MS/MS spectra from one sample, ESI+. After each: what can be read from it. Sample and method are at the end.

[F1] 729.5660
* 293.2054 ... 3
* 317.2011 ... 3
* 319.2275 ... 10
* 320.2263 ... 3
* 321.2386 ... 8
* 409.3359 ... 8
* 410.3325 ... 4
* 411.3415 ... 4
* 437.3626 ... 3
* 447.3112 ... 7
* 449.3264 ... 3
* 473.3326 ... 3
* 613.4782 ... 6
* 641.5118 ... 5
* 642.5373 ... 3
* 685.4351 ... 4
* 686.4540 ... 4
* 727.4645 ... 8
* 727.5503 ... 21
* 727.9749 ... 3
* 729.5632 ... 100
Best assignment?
Ion formula probably C43H78NaO7+. This scan alone may not settle the call. RT = 12.3 min

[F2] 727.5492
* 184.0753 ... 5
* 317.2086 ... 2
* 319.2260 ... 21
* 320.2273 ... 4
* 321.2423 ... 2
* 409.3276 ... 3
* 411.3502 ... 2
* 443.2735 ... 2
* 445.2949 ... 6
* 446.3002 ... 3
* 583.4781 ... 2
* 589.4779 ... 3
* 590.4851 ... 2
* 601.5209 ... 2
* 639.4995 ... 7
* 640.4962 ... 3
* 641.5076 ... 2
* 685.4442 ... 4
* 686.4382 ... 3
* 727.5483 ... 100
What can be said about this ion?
Ion formula probably C43H76NaO7+. RT = 12.0 min.
Assigned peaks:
  m/z 319.2260 C20H31O3+
  m/z 321.2423 C20H33O3+
  m/z 409.3276 C23H46NaO4+
  m/z 443.2735 C25H40NaO5+
  m/z 445.2949 C27H41O5+
  m/z 589.4779 C35H66NaO5+
  m/z 601.5209 C39H69O4+
  m/z 639.4995 C41H67O5+ loss of C2H9NaO2
  m/z 641.5076 C39H70NaO5+ loss of C4H6O2
  m/z 727.5483 C43H76NaO7+ precursor

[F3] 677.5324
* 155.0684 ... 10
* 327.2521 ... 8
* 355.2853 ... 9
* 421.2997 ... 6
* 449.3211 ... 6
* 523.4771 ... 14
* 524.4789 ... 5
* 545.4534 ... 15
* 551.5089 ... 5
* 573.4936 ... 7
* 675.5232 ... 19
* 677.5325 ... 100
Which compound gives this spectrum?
Ion formula probably C39H74NaO7+. (p = 0.80). RT = 12.7 min.
Assigned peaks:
  m/z 155.0684 C6H12NaO3+
  m/z 327.2521 C19H35O4+
  m/z 355.2853 C21H39O4+
  m/z 449.3211 C25H46NaO5+
  m/z 545.4534 C33H62NaO4+
  m/z 677.5325 C39H74NaO7+ precursor

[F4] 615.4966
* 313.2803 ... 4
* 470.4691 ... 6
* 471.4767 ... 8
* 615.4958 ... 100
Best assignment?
Ion formula probably C39H67O5+. This scan alone may not settle the call. RT = 12.1 min

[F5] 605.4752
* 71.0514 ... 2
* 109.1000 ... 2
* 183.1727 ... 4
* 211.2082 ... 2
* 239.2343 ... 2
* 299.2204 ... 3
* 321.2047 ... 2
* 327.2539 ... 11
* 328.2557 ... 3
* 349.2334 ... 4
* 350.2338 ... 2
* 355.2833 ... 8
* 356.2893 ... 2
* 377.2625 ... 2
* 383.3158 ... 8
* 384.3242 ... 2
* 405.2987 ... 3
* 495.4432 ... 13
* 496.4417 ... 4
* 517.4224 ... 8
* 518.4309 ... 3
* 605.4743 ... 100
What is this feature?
The ion is C35H66NaO6+. (p = 0.98). RT = 12.5 min.
Assigned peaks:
  m/z 327.2539 C19H35O4+
  m/z 349.2334 C19H34NaO4+
  m/z 383.3158 C23H43O4+
  m/z 405.2987 C23H42NaO4+
  m/z 605.4743 C35H66NaO6+ precursor

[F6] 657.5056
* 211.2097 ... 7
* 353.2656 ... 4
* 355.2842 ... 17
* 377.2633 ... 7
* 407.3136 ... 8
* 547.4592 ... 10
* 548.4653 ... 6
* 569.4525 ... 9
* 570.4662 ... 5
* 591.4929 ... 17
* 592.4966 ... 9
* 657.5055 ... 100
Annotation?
C39H70NaO6+; most likely C39H70O6 as [M+Na]+. No structure assigned. This scan alone may not settle the call. (p = 0.88). RT = 12.6 min.
Assigned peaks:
  m/z 353.2656 C19H38NaO4+
  m/z 355.2842 C21H39O4+
  m/z 377.2633 C21H38NaO4+
  m/z 570.4662 C37H62O4+•
  m/z 591.4929 C35H68NaO5+ loss of C4H2O
  m/z 657.5055 C39H70NaO6+ precursor

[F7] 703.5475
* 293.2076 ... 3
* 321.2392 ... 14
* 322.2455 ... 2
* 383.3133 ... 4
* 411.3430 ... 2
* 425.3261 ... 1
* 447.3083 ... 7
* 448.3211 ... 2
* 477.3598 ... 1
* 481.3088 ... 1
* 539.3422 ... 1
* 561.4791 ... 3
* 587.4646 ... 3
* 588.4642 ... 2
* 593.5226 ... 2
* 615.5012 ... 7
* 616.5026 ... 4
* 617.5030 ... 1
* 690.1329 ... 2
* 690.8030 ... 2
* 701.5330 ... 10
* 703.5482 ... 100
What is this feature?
Ion formula probably C41H76NaO7+. RT = 12.2 min.
Assigned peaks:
  m/z 293.2076 C16H30NaO3+
  m/z 321.2392 C18H34NaO3+
  m/z 411.3430 C23H48NaO4+
  m/z 425.3261 C25H45O5+
  m/z 447.3083 C25H44NaO5+
  m/z 587.4646 C35H64NaO5+
  m/z 593.5226 C39H70NaO2+
  m/z 703.5482 C41H76NaO7+ precursor

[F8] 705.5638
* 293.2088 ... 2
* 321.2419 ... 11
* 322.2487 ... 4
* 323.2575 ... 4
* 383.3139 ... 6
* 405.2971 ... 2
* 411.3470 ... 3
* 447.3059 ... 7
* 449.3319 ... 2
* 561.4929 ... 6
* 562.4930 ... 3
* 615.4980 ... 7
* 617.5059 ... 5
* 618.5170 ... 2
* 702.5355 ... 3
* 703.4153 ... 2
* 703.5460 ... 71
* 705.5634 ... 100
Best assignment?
Ion formula probably C41H78NaO7+. This scan alone may not settle the call. RT = 12.3 min

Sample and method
Source given for the study: food metagenome
Instrument: maXis
Method: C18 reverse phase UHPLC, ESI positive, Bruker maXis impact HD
Extract: ethanol-water (19:1)
Material: Peas_green_cooked_NS_as_to_form_NS_as_to_fat_added_in_cooking
Food category: food_source_plant
Setting: solid material, frozen
Project: GFOP - Food - Beverage - Data set 1
